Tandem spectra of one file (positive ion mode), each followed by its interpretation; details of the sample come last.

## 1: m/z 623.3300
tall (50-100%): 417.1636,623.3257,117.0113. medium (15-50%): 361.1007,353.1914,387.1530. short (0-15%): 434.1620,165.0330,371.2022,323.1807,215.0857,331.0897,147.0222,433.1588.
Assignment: Tentative formulas, best first: C33H53O7P2+ (97% of fragment height). Elutes at 57.7 min.

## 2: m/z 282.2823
tall (50-100%): 282.2825 [C18H36NO+ (precursor)]. medium (15-50%): 247.2448 [C18H31+],265.2558 [C18H33O+]. short (0-15%): 97.1023 [C7H13+],114.0927 [C6H12NO+],135.1184 [C10H15+],111.1182 [C8H15+],149.1342 [C11H17+],128.1084 [C7H14NO+],95.0867 [C7H11+],109.1025 [C8H13+],163.1500,121.1026 [C9H13+],100.0769 [C5H10NO+].
Assignment: A weak lead: FA 18:1 amide, C18H35NO, [M+H]+. Elutes at 58.0 min.

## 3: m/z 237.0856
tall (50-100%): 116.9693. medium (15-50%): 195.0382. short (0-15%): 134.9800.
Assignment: Probably not a sample metabolite as such: calcium adduct ion, CaC8H21O3S+. Elutes at 58.1 min.

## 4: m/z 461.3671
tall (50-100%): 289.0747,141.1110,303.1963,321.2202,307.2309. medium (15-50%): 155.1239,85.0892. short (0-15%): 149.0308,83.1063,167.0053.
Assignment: The ion is C29H49O4+. A better scan would help confirm this. Some main peaks are unassigned, so the spectrum may be mixed. Elutes at 58.1 min.

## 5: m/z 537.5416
tall (50-100%): 282.2826 [C18H36NO+]. medium (15-50%): 299.3093 [C18H39N2O+],281.2988 [C18H37N2+]. short (0-15%): 254.2510 [C16H32NO+],310.3140 [C20H40NO+].
Assignment: Ion C34H69N2O2+, likely [M+H]+ of C34H68N2O2; structure open. Elutes at 58.3 min.
Chance of each structure for C34H68N2O2 [M+H]+: N-[2-(hexadecanoylamino)ethyl]hexadecanamide, CCCCCCCCCCCCCCCC(=O)NCCNC(=O)CCCCCCCCCCCCCCC: 0.30 | CCCCCCCCCCCCCCCCCC(=O)NCCNC(=O)CCCCCCCCCCCCC (in silico): 0.04 | not listed: 0.66

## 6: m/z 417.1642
tall (50-100%): 117.0113,417.1633 [C19H31O6P2+ (precursor)]. medium (15-50%): 361.1005 [C15H23O6P2+],165.0329,147.0221 [C5H8O3P+]. short (0-15%): 229.0050,147.1184 [C11H15+],305.0369 [C11H15O6P2+],210.9940 [C5H9O5P2+],159.0223 [C6H8O3P+],331.0898 [C14H21O5P2+],387.1527 [C18H29O5P2+].
Assignment: Tentatively CC(C)(C)c1ccc(OP2OCC3(COP(O)OC3)CO2)c(C(C)(C)C)c1 or a related isomer (C19H30O6P2, [M+H]+). Elutes at 58.3 min.
Chance of each structure for C19H30O6P2 [M+H]+: CC(C)(C)c1ccc(OP2OCC3(COP(O)OC3)CO2)c(C(C)(C)C)c1: 0.35 | CC(C)(C)c1cccc(C(C)(C)C)c1OP1OCC2(COP(O)OC2)CO1 (in silico): 0.03 | not listed: 0.62

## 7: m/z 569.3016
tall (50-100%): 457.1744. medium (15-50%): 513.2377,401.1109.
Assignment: Precursor loses C4H8 to 513.2377. Tentative formulas, best first: C29H45O11+ (91% of fragment height). Elutes at 58.3 min.

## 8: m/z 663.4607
tall (50-100%): 495.2716 [C30H40O4P+],551.3342 [C34H48O4P+]. medium (15-50%): 607.3973 [C38H56O4P+]. short (0-15%): 439.2079 [C26H32O4P+],217.0203.
Assignment: Likely Tris(2,4-di-tert-butylphenyl)phosphate, CC(C)(C)c1ccc(OP(=O)(Oc2ccc(C(C)(C)C)cc2C(C)(C)C)Oc2ccc(C(C)(C)C)cc2C(C)(C)C)c(C(C)(C)C)c1 (C42H63O4P, [M+H]+). Likely class: Organic phosphoric acids and derivatives. Elutes at 58.6 min.
Chance of each structure for C42H63O4P [M+H]+: Tris(2,4-di-tert-butylphenyl)phosphate, CC(C)(C)c1ccc(OP(=O)(Oc2ccc(C(C)(C)C)cc2C(C)(C)C)Oc2ccc(C(C)(C)C)cc2C(C)(C)C)c(C(C)(C)C)c1: 0.80 | tris(3,5-ditert-butylphenyl) phosphate, CC(C)(C)c1cc(OP(=O)(Oc2cc(C(C)(C)C)cc(C(C)(C)C)c2)Oc2cc(C(C)(C)C)cc(C(C)(C)C)c2)cc(C(C)(C)C)c1: 0.04 | not listed: 0.16

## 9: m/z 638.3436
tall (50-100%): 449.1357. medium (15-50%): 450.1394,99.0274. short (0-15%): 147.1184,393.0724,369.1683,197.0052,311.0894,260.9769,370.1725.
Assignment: Ion formula probably C33H54NO7P2+. This ion alone may not settle the call. Elutes at 58.9 min.

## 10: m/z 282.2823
tall (50-100%): 282.2823 [C18H36NO+ (precursor)]. medium (15-50%): 247.2448 [C18H31+],265.2557 [C18H33O+]. short (0-15%): 97.1023 [C7H13+],114.0926 [C6H12NO+],111.1181 [C8H15+],135.1183 [C10H15+],128.1084 [C7H14NO+],149.1341 [C11H17+],95.0867 [C7H11+],109.1024 [C8H13+],163.1499,142.1242 [C8H16NO+],100.0769 [C5H10NO+].
Assignment: A weak lead: FA 18:1 amide, C18H35NO, [M+H]+. Elutes at 59.1 min.

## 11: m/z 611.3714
tall (50-100%): 499.2451 [C32H36O3P+]. medium (15-50%): 555.3079 [C36H44O3P+]. short (0-15%): 443.1815 [C28H28O3P+].
Assignment: Ion formula probably C40H52O3P+. Elutes at 59.3 min.
Chance of each structure for C40H51O3P [M+H]+: CC(C)(C)c1ccc(OP(Oc2ccc(-c3ccccc3)cc2)Oc2ccc(C(C)(C)C)cc2C(C)(C)C)c(C(C)(C)C)c1 (in silico): 0.10 | not listed: 0.90

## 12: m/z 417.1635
tall (50-100%): 117.0113,417.1634 [C19H31O6P2+ (precursor)]. medium (15-50%): 361.1006 [C15H23O6P2+],165.0330,147.0222 [C5H8O3P+],229.0051. short (0-15%): 147.1185 [C11H15+],305.0372 [C11H15O6P2+],210.9941 [C5H9O5P2+],387.1526 [C18H29O5P2+],331.0894 [C14H21O5P2+],159.0225 [C6H8O3P+].
Assignment: Tentatively CC(C)(C)c1ccc(OP2OCC3(COP(O)OC3)CO2)c(C(C)(C)C)c1 or a related isomer (C19H30O6P2, [M+H]+). Elutes at 59.4 min.
Chance of each structure for C19H30O6P2 [M+H]+: CC(C)(C)c1ccc(OP2OCC3(COP(O)OC3)CO2)c(C(C)(C)C)c1: 0.35 | CC(C)(C)c1cccc(C(C)(C)C)c1OP1OCC2(COP(O)OC2)CO1 (in silico): 0.03 | not listed: 0.62

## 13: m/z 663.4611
tall (50-100%): 495.2714 [C30H40O4P+],551.3340 [C34H48O4P+]. medium (15-50%): 607.3972 [C38H56O4P+]. short (0-15%): 439.2076 [C26H32O4P+].
Assignment: Likely Tris(2,4-di-tert-butylphenyl)phosphate, CC(C)(C)c1ccc(OP(=O)(Oc2ccc(C(C)(C)C)cc2C(C)(C)C)Oc2ccc(C(C)(C)C)cc2C(C)(C)C)c(C(C)(C)C)c1 (C42H63O4P, [M+H]+). Elutes at 59.7 min.
Chance of each structure for C42H63O4P [M+H]+: Tris(2,4-di-tert-butylphenyl)phosphate, CC(C)(C)c1ccc(OP(=O)(Oc2ccc(C(C)(C)C)cc2C(C)(C)C)Oc2ccc(C(C)(C)C)cc2C(C)(C)C)c(C(C)(C)C)c1: 0.80 | tris(3,5-ditert-butylphenyl) phosphate, CC(C)(C)c1cc(OP(=O)(Oc2cc(C(C)(C)C)cc(C(C)(C)C)c2)Oc2cc(C(C)(C)C)cc(C(C)(C)C)c2)cc(C(C)(C)C)c1: 0.04 | not listed: 0.16

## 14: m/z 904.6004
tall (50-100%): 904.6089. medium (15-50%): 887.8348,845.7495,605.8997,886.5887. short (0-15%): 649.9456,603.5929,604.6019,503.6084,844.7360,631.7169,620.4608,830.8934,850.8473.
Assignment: Ion formula probably C47H87NO13P+. A better scan would help confirm this. Elutes at 59.8 min.

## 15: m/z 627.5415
tall (50-100%): 341.3085 [C21H41O3+],627.5404 [C41H71O4+ (precursor)]. medium (15-50%): 95.0865 [C7H11+],119.0867 [C9H11+],91.0552 [C7H7+],203.1814 [C15H23+],109.1023 [C8H13+],105.0710 [C8H9+],133.1025 [C10H13+]. short (0-15%): 93.0709 [C7H9+],97.1022 [C7H13+],123.1180 [C9H15+],121.1024 [C9H13+],395.3193 [C24H43O4+].
Assignment: Ion formula probably C41H71O4+. Elutes at 59.9 min.

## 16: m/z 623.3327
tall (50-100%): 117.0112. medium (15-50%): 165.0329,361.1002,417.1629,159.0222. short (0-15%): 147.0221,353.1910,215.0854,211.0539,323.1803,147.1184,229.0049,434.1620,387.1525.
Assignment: Tentative formulas, best first: C33H53O7P2+ (100% of fragment height). Elutes at 59.9 min.

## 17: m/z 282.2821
tall (50-100%): 282.2823 [C18H36NO+ (precursor)]. medium (15-50%): 247.2447 [C18H31+],265.2556 [C18H33O+]. short (0-15%): 97.1023 [C7H13+],114.0926 [C6H12NO+],135.1183 [C10H15+],111.1181 [C8H15+],128.1084 [C7H14NO+],149.1341 [C11H17+],95.0866 [C7H11+],109.1024 [C8H13+],100.0768 [C5H10NO+],121.1025 [C9H13+],163.1499.
Assignment: A weak lead: FA 18:1 amide, C18H35NO, [M+H]+. Elutes at 60.1 min.

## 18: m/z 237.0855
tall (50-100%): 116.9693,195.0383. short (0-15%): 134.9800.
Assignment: Probably not a sample metabolite as such: calcium adduct ion, CaC8H21O3S+. Elutes at 60.2 min.

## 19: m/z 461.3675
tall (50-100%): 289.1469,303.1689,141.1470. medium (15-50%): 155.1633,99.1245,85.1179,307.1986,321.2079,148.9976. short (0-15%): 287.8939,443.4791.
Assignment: Ion formula probably C29H49O4+. A better scan would help confirm this. Some main peaks are unassigned, so the spectrum may be mixed. Elutes at 60.2 min.

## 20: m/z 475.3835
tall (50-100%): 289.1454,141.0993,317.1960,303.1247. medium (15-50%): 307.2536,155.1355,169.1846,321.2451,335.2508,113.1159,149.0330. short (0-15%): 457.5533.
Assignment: The ion is C30H51O4+. A better scan would help confirm this. Some main peaks are unassigned, so the spectrum may be mixed. Elutes at 60.2 min.

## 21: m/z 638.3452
tall (50-100%): 582.3158 [C30H50NO6P2+]. medium (15-50%): 621.4589,581.3617. short (0-15%): 620.6002,583.3734,619.7006,526.3059.
Assignment: Ion formula probably C33H54NO7P2+. This ion alone may not settle the call. Elutes at 60.3 min.

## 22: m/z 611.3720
tall (50-100%): 499.2452 [C32H36O3P+]. medium (15-50%): 555.3079 [C36H44O3P+]. short (0-15%): 443.1818 [C28H28O3P+],611.3723 [C40H52O3P+ (precursor)].
Assignment: Ion formula probably C40H52O3P+. Elutes at 60.3 min.
Chance of each structure for C40H51O3P [M+H]+: CC(C)(C)c1ccc(OP(Oc2ccc(-c3ccccc3)cc2)Oc2ccc(C(C)(C)C)cc2C(C)(C)C)c(C(C)(C)C)c1 (in silico): 0.10 | not listed: 0.90

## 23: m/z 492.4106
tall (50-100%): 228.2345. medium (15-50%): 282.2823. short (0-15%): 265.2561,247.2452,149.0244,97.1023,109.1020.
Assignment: Tentative formulas, best first: C30H54NO4+ (68% of fragment height). Elutes at 60.7 min.

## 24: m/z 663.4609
tall (50-100%): 495.2715 [C30H40O4P+],551.3340 [C34H48O4P+]. medium (15-50%): 607.3971 [C38H56O4P+]. short (0-15%): 439.2078 [C26H32O4P+].
Assignment: Likely Tris(2,4-di-tert-butylphenyl)phosphate, CC(C)(C)c1ccc(OP(=O)(Oc2ccc(C(C)(C)C)cc2C(C)(C)C)Oc2ccc(C(C)(C)C)cc2C(C)(C)C)c(C(C)(C)C)c1 (C42H63O4P, [M+H]+). Likely class: Organic phosphoric acids and derivatives. Elutes at 60.7 min.
Chance of each structure for C42H63O4P [M+H]+: Tris(2,4-di-tert-butylphenyl)phosphate, CC(C)(C)c1ccc(OP(=O)(Oc2ccc(C(C)(C)C)cc2C(C)(C)C)Oc2ccc(C(C)(C)C)cc2C(C)(C)C)c(C(C)(C)C)c1: 0.80 | tris(3,5-ditert-butylphenyl) phosphate, CC(C)(C)c1cc(OP(=O)(Oc2cc(C(C)(C)C)cc(C(C)(C)C)c2)Oc2cc(C(C)(C)C)cc(C(C)(C)C)c2)cc(C(C)(C)C)c1: 0.04 | not listed: 0.16

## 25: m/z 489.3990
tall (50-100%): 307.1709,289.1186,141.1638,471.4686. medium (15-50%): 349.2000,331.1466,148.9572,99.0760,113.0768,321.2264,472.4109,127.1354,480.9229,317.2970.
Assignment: The ion is C31H53O4+. A better scan would help confirm this. Some main peaks are unassigned, so the spectrum may be mixed. Elutes at 61.0 min.

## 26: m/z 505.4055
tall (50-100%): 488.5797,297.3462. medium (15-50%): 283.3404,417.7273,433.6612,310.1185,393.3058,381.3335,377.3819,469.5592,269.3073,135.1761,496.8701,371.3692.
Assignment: Ion formula probably C30H53N2O4+. A better scan would help confirm this. Elutes at 61.2 min.

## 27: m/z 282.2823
tall (50-100%): 282.2824 [C18H36NO+ (precursor)]. medium (15-50%): 247.2448 [C18H31+],265.2557 [C18H33O+]. short (0-15%): 97.1023 [C7H13+],114.0927 [C6H12NO+],135.1184 [C10H15+],111.1182 [C8H15+],128.1085 [C7H14NO+],149.1341 [C11H17+],95.0867 [C7H11+],109.1025 [C8H13+],142.1242 [C8H16NO+],121.1026 [C9H13+],100.0769 [C5H10NO+].
Assignment: A weak lead: FA 18:1 amide, C18H35NO, [M+H]+. Elutes at 61.2 min.

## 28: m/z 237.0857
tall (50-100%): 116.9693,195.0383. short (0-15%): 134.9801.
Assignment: Probably not a sample metabolite as such: calcium adduct ion, CaC8H21O3S+. Elutes at 61.2 min.

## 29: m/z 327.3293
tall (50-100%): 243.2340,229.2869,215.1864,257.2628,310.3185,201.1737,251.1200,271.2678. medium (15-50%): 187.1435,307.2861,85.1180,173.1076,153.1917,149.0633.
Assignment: The ion is C21H43O2+. A better scan would help confirm this. Some main peaks are unassigned, so the spectrum may be mixed. Elutes at 61.2 min.

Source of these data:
Organism: Mus musculus
Acquired on: LTQ Orbitrap Velos
Preparation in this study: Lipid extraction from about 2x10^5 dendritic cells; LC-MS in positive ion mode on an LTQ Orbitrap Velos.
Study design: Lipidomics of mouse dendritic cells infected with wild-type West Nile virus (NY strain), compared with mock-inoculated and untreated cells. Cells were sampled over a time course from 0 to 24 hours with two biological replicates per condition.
Treatment: mock inoculum
Material: dendritic cells
Time: 8 h
Method: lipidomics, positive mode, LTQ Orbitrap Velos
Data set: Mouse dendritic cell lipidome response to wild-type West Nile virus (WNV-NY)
